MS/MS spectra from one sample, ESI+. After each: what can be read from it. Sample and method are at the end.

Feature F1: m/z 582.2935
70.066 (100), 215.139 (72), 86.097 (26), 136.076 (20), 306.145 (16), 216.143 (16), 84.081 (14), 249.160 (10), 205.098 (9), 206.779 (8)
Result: Tentative composition C30H40N5O7+. (p = 0.58). Eluted at 3.1 min.
Assigned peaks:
306.145 C15H20N3O4+
249.160 C14H21N2O2+
215.139 C10H19N2O3+
205.098 C11H13N2O2+
136.076 C8H10NO+
86.097 C5H12N+
84.081 C5H10N+
70.066 C4H8N+
Possible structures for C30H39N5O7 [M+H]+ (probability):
CC(C)C(NC(=O)C1CCCN1C(=O)CNC(=O)C(Cc1ccc(O)cc1)NC(=O)C(N)Cc1ccccc1)C(=O)O: 0.39
not listed: 0.61

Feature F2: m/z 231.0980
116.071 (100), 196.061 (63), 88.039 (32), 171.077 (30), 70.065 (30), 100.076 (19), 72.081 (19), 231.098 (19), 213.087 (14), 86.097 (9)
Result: [M+H]+ of C9H14N2O5; a weak lead is Aspartyl-proline, NC(CC(=O)O)C(=O)N1CCCC1C(=O)O or something close to it. Class: Carboxylic acids and derivatives. (p = 0.67). Eluted at 0.3 min.
Assigned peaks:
231.098 C9H15N2O5+ (precursor)
213.087 C9H13N2O4+ (loss of H2O)
196.061 C9H10NO4+ (loss of H2O + NH3)
171.077 C7H11N2O3+ (loss of C2H4O2)
116.071 C5H10NO2+
100.076 C5H10NO+
88.039 C3H6NO2+
86.097 C5H12N+
72.081 C4H10N+
70.065 C4H8N+
Possible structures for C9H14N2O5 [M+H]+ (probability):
Aspartyl-proline, NC(CC(=O)O)C(=O)N1CCCC1C(=O)O: 0.67
not listed: 0.33

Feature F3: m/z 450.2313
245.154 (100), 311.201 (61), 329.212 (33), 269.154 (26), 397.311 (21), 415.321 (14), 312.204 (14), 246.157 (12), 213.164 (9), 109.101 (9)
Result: Tentative composition C24H36NO5S+. (p = 0.62). Eluted at 4.1 min.
Assigned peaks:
329.212 C21H29O3+
311.201 C21H27O2+
269.154 C18H21O2+
245.154 C16H21O2+
213.164 C16H21+
109.101 C8H13+

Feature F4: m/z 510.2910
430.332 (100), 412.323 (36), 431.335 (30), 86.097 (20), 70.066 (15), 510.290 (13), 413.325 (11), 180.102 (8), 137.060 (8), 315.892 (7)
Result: Small ions: 137.060 C8H9O2+, 86.097 C5H12N+, 70.066 C4H8N+. Often a marker: 86.097 (leucine or isoleucine immonium); isomers are possible. Eluted at 3.0 min.

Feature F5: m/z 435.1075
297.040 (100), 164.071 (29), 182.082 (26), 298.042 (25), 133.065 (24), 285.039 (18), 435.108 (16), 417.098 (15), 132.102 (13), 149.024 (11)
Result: Neutral losses: H2O to 417.098. Small ions: 132.102 C6H14NO2+. Formula candidates: C16H23N2O10S+ (77% of fragment height). Eluted at 3.6 min.

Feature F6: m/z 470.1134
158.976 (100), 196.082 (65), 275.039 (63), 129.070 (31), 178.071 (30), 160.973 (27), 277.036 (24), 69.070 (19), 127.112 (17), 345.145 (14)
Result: Small ions: 129.070 C10H9+, 127.112 C8H15O+, 69.070 C5H9+. Eluted at 3.6 min.

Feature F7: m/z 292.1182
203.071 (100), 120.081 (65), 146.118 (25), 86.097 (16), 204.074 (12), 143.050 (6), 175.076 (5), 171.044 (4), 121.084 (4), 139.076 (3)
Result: Tentative composition C15H18NO5+. (p = 0.66). Eluted at 3.0 min.
Assigned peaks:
203.071 C12H11O3+ (loss of C3H7NO2)
175.076 C11H11O2+
143.050 C10H7O+
120.081 C8H10N+
86.097 C5H12N+
Possible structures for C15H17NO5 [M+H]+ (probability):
COc1cc(C=CC=CC(=O)NC(C)C(=O)O)ccc1O (in silico): 0.14
not listed: 0.86

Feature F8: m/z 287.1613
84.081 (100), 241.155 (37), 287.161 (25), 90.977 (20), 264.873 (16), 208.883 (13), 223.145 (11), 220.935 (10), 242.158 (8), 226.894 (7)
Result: Tentative composition C13H23N2O5+. Class: Carboxylic acids and derivatives. (p = 0.83). Eluted at 1.1 min.
Assigned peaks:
287.161 C13H23N2O5+ (precursor)
241.155 C12H21N2O3+ (loss of CH2O2)
223.145 C12H19N2O2+ (loss of CH2O2 + H2O)
84.081 C5H10N+

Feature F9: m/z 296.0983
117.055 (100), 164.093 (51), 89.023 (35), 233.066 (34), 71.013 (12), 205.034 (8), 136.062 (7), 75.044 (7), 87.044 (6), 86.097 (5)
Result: Tentative composition C10H18NO9+. (p = 0.51). Eluted at 1.0 min.
Assigned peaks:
233.066 C9H13O7+ (loss of CH5NO2)
205.034 C7H9O7+ (loss of C3H9NO2)
117.055 C5H9O3+
89.023 C3H5O3+
87.044 C4H7O2+
86.097 C5H12N+
75.044 C3H7O2+
71.013 C3H3O2+

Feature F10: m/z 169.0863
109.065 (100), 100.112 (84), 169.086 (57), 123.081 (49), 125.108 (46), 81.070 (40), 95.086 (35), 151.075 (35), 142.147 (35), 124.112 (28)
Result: C9H13O3+; most likely C9H12O3 as [M+H]+. No structure assigned. Eluted at 2.3 min.

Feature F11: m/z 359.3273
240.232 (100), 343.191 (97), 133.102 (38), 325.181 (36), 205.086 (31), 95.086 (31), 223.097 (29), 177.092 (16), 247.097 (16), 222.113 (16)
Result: Ion formula C20H43N2O3+; adduct and structure open. This scan alone may not settle the call. Much of the strong signal is not assigned to this ion. Eluted at 4.1 min.

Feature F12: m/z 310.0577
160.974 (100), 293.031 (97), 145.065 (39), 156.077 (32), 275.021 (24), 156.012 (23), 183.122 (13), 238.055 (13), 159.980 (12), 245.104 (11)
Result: Neutral losses: NH3 to 293.031, H2O + NH3 to 275.021. Small ions: 156.077 C6H10N3O2+. Formula candidates: C10H13FNO9+ (54% of fragment height). Eluted at 3.6 min.

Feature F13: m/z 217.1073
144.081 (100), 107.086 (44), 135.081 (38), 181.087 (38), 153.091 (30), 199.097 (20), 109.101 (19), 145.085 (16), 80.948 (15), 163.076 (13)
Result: C10H17O5+; most likely C10H16O5 as [M+H]+. No structure assigned. (p = 0.94). Eluted at 1.9 min.
Assigned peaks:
199.097 C10H15O4+ (loss of H2O)
181.087 C10H13O3+ (loss of 2 H2O)
163.076 C10H11O2+ (loss of 3 H2O)
153.091 C9H13O2+ (loss of CH2O2 + H2O)
135.081 C9H11O+ (loss of CH6O4)
109.101 C8H13+
107.086 C8H11+

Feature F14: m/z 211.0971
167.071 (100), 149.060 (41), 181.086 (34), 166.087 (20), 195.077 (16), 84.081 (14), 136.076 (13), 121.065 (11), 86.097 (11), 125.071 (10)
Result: Neutral losses: CH2O to 181.086. Small ions: 136.076 C8H10NO+, 121.065 C8H9O+. Eluted at 0.4 min.

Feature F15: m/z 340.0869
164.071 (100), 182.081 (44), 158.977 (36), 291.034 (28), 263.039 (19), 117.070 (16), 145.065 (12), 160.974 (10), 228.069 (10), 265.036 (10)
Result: Small ions: 117.070 C9H9+. Eluted at 3.1 min.

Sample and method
Sample origin: Homo sapiens
Instrument: Q Exactive
Preparation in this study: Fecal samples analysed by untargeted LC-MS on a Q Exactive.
Clinical group: inflammatory bowel disease
Material: feces
Data set: IBD Stool Samples Metabolomics
